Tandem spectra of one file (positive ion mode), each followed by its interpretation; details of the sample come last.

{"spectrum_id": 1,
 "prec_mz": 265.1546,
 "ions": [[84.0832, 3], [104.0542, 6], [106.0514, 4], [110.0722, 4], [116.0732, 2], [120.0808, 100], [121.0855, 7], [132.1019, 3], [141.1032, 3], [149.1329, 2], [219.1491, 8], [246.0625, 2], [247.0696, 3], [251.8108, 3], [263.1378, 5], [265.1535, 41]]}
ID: Likely Phenylalanylvaline, CC(C)C(NC(=O)C(N)Cc1ccccc1)C(=O)O or a close isomer (C14H20N2O3, [M+H]+). Likely class: Carboxylic acids and derivatives. Confidence 0.77. tR 1.6 min.
Assigned peaks: 120.0808 C8H10N+ | 219.1491 C13H19N2O+ | 265.1535 C14H21N2O3+ precursor
Ranked candidates for C14H20N2O3 [M+H]+: Phenylalanylvaline, CC(C)C(NC(=O)C(N)Cc1ccccc1)C(=O)O (77%) | none of these (23%)

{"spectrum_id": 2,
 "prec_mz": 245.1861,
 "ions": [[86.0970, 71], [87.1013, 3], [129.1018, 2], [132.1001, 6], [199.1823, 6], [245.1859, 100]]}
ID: Likely formula C12H24N2O3 ([M+H]+, ion C12H25N2O3+). Likely class: Carboxylic acids and derivatives. A better scan would help confirm this. Confidence 0.83. tR 1.8 min.
Assigned peaks: 86.0970 C5H12N+ | 245.1859 C12H25N2O3+ precursor
Ranked candidates for C12H24N2O3 [M+H]+: Leucylleucine, CC(C)CC(N)C(=O)NC(CC(C)C)C(=O)O (9%) | H-Leu-Ile-OH, CCC(C)C(NC(=O)C(N)CC(C)C)C(=O)O (7%) | none of these (84%)

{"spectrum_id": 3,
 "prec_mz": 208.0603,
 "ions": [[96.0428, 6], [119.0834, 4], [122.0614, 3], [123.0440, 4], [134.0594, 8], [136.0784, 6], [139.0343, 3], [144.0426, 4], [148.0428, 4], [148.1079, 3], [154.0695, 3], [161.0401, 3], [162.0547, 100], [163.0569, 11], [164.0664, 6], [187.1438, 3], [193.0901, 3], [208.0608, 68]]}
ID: Likely formula C10H9NO4 ([M+H]+, ion C10H10NO4+). A better scan would help confirm this. Confidence 0.91. tR 1.6 min.
Assigned peaks: 134.0594 C8H8NO+ | 162.0547 C9H8NO2+ | 208.0608 C10H10NO4+ precursor
Ranked candidates for C10H9NO4 [M+H]+: 2-(6-hydroxy-2-oxo-1,3-dihydroindol-3-yl)acetic acid, O=C(O)CC1C(=O)Nc2cc(O)ccc21 (7%) | 2-(7-hydroxy-2-oxo-1,3-dihydroindol-3-yl)acetic acid, O=C(O)CC1C(=O)Nc2c(O)cccc21 (6%) | 2-(5-hydroxy-2-oxo-1,3-dihydroindol-3-yl)acetic acid, O=C(O)CC1C(=O)Nc2ccc(O)cc21 (in silico) (4%) | none of these (83%)

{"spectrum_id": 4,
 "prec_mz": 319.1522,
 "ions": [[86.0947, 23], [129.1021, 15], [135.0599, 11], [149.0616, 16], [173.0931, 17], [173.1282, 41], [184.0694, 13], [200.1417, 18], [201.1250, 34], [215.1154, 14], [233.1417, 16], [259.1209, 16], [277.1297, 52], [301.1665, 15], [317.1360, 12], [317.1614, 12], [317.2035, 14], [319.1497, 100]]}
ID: Ion formula probably C14H19N6O3+. A better scan would help confirm this. tR 1.7 min.

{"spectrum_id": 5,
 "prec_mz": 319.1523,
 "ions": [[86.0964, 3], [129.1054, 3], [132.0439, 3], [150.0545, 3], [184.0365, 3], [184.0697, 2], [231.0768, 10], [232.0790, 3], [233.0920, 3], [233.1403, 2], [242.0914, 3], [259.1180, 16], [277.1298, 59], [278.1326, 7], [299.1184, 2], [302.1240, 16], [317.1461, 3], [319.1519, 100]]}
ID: Ion formula probably C14H19N6O3+. Confidence 0.77. tR 1.7 min.
Assigned peaks: 86.0964 C5H12N+ | 132.0439 C8H6NO+ | 150.0545 C8H8NO2+ | 231.0768 C12H11N2O3+ | 233.0920 C12H13N2O3+ | 233.1403 C12H17N4O+ | 259.1180 C13H15N4O2+ | 277.1298 C13H17N4O3+ | 302.1240 C14H16N5O3+ | 319.1519 C14H19N6O3+ precursor

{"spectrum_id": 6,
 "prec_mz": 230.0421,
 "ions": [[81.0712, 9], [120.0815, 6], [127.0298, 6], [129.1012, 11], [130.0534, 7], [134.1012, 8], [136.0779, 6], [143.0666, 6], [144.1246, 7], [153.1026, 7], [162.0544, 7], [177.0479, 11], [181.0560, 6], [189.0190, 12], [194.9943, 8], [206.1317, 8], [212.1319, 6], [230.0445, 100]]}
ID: No formula scored well. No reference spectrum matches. tR 1.6 min.

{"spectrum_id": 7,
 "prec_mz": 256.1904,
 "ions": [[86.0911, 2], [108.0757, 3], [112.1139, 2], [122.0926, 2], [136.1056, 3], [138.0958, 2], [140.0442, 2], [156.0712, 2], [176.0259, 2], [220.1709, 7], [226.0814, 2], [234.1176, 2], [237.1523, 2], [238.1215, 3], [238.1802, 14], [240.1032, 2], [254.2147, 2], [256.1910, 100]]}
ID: Ion formula probably C14H26NO3+. tR 1.8 min.

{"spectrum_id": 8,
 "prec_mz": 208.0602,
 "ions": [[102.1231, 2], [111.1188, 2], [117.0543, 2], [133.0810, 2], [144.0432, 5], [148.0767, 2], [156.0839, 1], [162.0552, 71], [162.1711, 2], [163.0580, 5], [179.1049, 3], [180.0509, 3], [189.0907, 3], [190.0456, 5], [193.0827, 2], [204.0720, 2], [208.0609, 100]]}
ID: Likely formula C10H9NO4 ([M+H]+, ion C10H10NO4+). Likely class: Indoles and derivatives. A better scan would help confirm this. Confidence 0.93. tR 1.6 min.
Assigned peaks: 162.0552 C9H8NO2+ | 208.0609 C10H10NO4+ precursor
Ranked candidates for C10H9NO4 [M+H]+: 2-(7-hydroxy-2-oxo-1,3-dihydroindol-3-yl)acetic acid, O=C(O)CC1C(=O)Nc2c(O)cccc21 (12%) | 2-(6-hydroxy-2-oxo-1,3-dihydroindol-3-yl)acetic acid, O=C(O)CC1C(=O)Nc2cc(O)ccc21 (4%) | 2-(5-hydroxy-2-oxo-1,3-dihydroindol-3-yl)acetic acid, O=C(O)CC1C(=O)Nc2ccc(O)cc21 (in silico) (3%) | none of these (81%)

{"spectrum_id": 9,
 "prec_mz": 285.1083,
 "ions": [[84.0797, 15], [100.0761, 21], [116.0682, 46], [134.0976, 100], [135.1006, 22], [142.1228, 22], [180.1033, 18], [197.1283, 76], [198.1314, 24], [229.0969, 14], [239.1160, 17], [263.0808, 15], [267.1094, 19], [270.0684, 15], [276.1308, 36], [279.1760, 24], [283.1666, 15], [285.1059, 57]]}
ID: Fragments with one fitting formula: 142.1228 C8H16NO+, 100.0761 C5H10NO+. No formula scored well. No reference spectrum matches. tR 1.7 min.

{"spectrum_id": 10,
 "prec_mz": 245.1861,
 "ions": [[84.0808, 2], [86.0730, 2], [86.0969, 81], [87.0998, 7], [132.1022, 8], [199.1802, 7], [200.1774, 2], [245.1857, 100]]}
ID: Likely H-Ile-Leu-OH, CCC(C)C(N)C(=O)NC(CC(C)C)C(=O)O or a close isomer (C12H24N2O3, [M+H]+). Likely class: Carboxylic acids and derivatives. Confidence 0.80. tR 1.8 min.
Assigned peaks: 86.0969 C5H12N+ | 132.1022 C6H14NO2+ | 199.1802 C11H23N2O+ | 245.1857 C12H25N2O3+ precursor
Ranked candidates for C12H24N2O3 [M+H]+: Leucylleucine, CC(C)CC(N)C(=O)NC(CC(C)C)C(=O)O (30%) | H-Leu-Ile-OH, CCC(C)C(NC(=O)C(N)CC(C)C)C(=O)O (8%) | H-Ile-Leu-OH, CCC(C)C(N)C(=O)NC(CC(C)C)C(=O)O (6%) | Isoleucylisoleucine, CCC(C)C(N)C(=O)NC(C(=O)O)C(C)CC (4%) | none of these (52%)

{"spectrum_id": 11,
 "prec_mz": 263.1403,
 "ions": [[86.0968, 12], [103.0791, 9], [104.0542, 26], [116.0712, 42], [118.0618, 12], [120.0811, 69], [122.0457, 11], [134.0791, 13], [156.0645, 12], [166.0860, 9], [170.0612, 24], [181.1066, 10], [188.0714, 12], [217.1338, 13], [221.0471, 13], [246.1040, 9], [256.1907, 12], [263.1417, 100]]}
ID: Fragments with one fitting formula: 120.0811 C8H10N+, 116.0712 C5H10NO2+, 86.0968 C5H12N+. No formula scored well. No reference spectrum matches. tR 1.7 min.

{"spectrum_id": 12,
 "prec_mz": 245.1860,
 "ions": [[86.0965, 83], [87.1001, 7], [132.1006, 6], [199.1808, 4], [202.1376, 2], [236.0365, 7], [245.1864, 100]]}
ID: Likely formula C12H24N2O3 ([M+H]+, ion C12H25N2O3+). Likely class: Carboxylic acids and derivatives. A better scan would help confirm this. Confidence 0.92. tR 1.7 min.
Assigned peaks: 86.0965 C5H12N+ | 199.1808 C11H23N2O+ | 245.1864 C12H25N2O3+ precursor
Ranked candidates for C12H24N2O3 [M+H]+: Leucylleucine, CC(C)CC(N)C(=O)NC(CC(C)C)C(=O)O (20%) | H-Leu-Ile-OH, CCC(C)C(NC(=O)C(N)CC(C)C)C(=O)O (9%) | none of these (71%)

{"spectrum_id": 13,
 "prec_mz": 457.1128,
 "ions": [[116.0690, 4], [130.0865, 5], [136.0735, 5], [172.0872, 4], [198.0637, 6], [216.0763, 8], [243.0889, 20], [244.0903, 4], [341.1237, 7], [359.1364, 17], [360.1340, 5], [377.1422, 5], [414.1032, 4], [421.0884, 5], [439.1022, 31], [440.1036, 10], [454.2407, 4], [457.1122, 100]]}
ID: Tentatively flavin mononucleotide, Cc1cc2nc3c(O)nc(=O)nc-3n(CC(O)C(O)C(O)COP(=O)(O)O)c2cc1C (C17H21N4O9P, [M+H]+). Likely class: Pteridines and derivatives. Confidence 0.58. tR 1.8 min.
Assigned peaks: 130.0865 C6H12NO2+ | 172.0872 C10H10N3+ | 198.0637 C4H13N3O4P+ | 216.0763 C11H10N3O2+ | 243.0889 C10H16N2O3P+ | 359.1364 C17H19N4O5+ | 439.1022 C17H20N4O8P+ | 457.1122 C17H22N4O9P+ precursor
Ranked candidates for C17H21N4O9P [M+H]+: flavin mononucleotide, Cc1cc2nc3c(O)nc(=O)nc-3n(CC(O)C(O)C(O)COP(=O)(O)O)c2cc1C (58%) | Cc1ccc2c(nc3c(=O)[nH]c(=O)nc-3n2CC(O)C(O)C(O)COP(=O)(O)O)c1C (6%) | Cc1cc2nc3c(=O)[nH]c(=O)nc-3n(CC(O)C(O)C(CO)OP(=O)(O)O)c2cc1C (4%) | none of these (32%)

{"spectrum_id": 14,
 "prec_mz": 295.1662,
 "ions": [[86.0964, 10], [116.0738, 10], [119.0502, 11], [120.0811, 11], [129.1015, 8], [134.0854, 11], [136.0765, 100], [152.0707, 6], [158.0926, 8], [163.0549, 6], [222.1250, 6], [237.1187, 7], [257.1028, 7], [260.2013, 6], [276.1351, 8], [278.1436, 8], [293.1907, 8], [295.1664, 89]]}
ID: Likely formula C15H22N2O4 ([M+H]+, ion C15H23N2O4+). A better scan would help confirm this. Confidence 0.77. tR 1.7 min.
Assigned peaks: 86.0964 C5H12N+ | 119.0502 C8H7O+ | 120.0811 C8H10N+ | 129.1015 C6H13N2O+ | 136.0765 C8H10NO+ | 152.0707 C8H10NO2+ | 163.0549 C13H7+ | 295.1664 C15H23N2O4+ precursor

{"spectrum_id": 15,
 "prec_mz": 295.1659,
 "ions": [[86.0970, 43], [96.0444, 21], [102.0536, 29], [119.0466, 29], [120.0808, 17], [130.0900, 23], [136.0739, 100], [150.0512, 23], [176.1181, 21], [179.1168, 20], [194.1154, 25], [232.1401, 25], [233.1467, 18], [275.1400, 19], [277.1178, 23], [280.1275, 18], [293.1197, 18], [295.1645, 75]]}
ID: Ion formula C15H23N2O4+; adduct and structure open. A better scan would help confirm this. tR 1.7 min.

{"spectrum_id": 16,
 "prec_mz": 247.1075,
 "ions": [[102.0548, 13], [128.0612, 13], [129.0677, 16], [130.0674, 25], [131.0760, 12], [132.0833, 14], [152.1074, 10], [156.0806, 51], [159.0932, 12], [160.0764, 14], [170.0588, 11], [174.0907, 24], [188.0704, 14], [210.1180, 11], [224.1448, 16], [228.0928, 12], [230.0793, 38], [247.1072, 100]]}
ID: Ion formula C13H15N2O3+; adduct and structure open. tR 1.6 min.

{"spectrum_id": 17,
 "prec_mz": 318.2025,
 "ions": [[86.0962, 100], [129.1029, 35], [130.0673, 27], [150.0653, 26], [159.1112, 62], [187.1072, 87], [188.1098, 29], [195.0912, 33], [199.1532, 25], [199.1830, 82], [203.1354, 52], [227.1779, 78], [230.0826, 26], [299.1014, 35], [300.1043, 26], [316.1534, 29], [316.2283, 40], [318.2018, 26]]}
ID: Ion formula C14H28N3O5+; adduct and structure open. A better scan would help confirm this. Much of the strong signal is not assigned to this ion. tR 1.8 min.

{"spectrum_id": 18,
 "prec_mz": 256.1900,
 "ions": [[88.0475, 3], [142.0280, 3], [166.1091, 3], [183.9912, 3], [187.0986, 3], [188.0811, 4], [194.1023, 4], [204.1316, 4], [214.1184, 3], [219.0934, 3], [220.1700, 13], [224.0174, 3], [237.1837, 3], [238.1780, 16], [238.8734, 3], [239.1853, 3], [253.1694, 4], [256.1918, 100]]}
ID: Ion formula C14H26NO3+; adduct and structure open. A better scan would help confirm this. tR 1.7 min.

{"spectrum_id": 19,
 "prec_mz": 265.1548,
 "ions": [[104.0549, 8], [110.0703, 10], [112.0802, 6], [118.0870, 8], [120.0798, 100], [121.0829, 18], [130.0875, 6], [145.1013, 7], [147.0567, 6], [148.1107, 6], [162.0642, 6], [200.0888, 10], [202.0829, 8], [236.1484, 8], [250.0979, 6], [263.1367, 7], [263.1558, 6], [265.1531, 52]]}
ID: Fragments with one fitting formula: 145.1013 C11H13+. No formula scored well. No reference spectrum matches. tR 1.6 min.

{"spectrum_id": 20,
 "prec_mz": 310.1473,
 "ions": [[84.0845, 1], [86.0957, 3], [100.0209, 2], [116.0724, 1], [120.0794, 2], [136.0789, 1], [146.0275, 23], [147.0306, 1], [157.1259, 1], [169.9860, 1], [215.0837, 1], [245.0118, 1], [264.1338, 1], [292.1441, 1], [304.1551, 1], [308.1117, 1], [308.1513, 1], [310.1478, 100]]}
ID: Ion formula probably C16H24NO3S+. Confidence 0.59. tR 1.7 min.
Assigned peaks: 86.0957 C5H12N+ | 100.0209 C4H6NS+ | 136.0789 C5H14NOS+ | 146.0275 C5H8NO2S+ | 310.1478 C16H24NO3S+ precursor
Ranked candidates for C16H23NO3S [M+H]+: CCC(C)(C)c1ccc(OCC2NC(C(=O)O)CS2)cc1 (21%) | Cc1ccc(C(C)(C)C)c(OCC2NC(C(=O)O)CS2)c1 (4%) | none of these (75%)

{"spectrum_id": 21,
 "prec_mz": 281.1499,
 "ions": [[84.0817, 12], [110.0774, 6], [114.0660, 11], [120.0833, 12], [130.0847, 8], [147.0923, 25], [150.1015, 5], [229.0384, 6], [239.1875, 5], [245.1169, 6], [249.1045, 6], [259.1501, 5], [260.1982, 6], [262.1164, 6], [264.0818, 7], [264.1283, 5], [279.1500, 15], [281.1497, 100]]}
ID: Ion formula C14H21N2O4+; adduct and structure open. A better scan would help confirm this. tR 1.6 min.

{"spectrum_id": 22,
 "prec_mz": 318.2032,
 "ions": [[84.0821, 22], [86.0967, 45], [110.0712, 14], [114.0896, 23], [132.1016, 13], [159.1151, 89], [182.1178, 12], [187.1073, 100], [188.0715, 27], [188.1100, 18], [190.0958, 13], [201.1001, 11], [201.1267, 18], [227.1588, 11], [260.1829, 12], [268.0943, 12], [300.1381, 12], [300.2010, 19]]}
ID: Ion formula probably C14H28N3O5+. A better scan would help confirm this. tR 1.7 min.

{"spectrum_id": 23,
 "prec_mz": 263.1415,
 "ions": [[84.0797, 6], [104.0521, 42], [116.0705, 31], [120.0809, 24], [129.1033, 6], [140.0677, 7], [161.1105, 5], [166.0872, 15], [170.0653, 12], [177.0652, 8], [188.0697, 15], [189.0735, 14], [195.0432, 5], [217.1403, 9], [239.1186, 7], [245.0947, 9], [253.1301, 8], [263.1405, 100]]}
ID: Fragments with one fitting formula: 116.0705 C5H10NO2+. No formula scored well. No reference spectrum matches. tR 1.7 min.

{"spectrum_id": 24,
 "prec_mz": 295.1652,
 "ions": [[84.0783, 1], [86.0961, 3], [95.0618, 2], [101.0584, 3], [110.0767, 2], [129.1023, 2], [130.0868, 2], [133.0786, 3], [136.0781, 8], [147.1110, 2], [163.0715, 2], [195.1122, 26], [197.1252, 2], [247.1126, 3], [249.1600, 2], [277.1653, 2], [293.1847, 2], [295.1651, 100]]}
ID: Likely formula C15H22N2O4 ([M+H]+, ion C15H23N2O4+). Confidence 0.83. tR 1.7 min.
Assigned peaks: 86.0961 C5H12N+ | 129.1023 C6H13N2O+ | 130.0868 C6H12NO2+ | 163.0715 C5H11N2O4+ | 195.1122 C10H15N2O2+ | 249.1600 C14H21N2O2+ | 295.1651 C15H23N2O4+ precursor

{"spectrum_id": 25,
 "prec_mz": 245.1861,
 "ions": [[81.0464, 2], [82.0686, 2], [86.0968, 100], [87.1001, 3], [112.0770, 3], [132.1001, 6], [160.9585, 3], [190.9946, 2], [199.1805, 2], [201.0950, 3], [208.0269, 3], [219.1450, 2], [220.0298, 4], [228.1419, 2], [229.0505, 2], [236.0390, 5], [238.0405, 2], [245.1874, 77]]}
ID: Likely formula C12H24N2O3 ([M+H]+, ion C12H25N2O3+). Likely class: Carboxylic acids and derivatives. A better scan would help confirm this. Confidence 0.92. tR 1.6 min.
Assigned peaks: 86.0968 C5H12N+ | 245.1874 C12H25N2O3+ precursor
Ranked candidates for C12H24N2O3 [M+H]+: Leucylleucine, CC(C)CC(N)C(=O)NC(CC(C)C)C(=O)O (20%) | H-Leu-Ile-OH, CCC(C)C(NC(=O)C(N)CC(C)C)C(=O)O (9%) | none of these (71%)

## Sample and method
Organism: Mus musculus
Mass spectrometer: maXis
Material: cecum
Treatment: poly I:C, no Streptococcus
Title: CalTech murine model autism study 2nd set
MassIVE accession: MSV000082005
